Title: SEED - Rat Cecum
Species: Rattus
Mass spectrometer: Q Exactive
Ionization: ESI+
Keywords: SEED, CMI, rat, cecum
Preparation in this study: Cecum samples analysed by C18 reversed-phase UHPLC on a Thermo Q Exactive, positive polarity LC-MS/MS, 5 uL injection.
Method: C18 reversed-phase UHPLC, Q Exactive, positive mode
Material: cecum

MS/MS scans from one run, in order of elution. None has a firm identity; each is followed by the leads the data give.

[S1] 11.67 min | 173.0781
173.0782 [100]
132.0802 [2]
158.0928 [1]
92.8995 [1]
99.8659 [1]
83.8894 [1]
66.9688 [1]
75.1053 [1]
Reads as inorganic or metal-containing ion. This scan alone may not settle the call. (p = 0.78)

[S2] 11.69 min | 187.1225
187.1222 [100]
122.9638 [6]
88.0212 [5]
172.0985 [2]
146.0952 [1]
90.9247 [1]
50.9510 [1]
Ion formula probably C12H15N2+. Another ion of the same compound would help confirm this.

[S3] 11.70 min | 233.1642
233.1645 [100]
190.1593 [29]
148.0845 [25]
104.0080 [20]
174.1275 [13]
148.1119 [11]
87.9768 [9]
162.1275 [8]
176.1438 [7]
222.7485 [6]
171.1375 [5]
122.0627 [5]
The ion is C14H21N2O+. This scan alone may not settle the call.
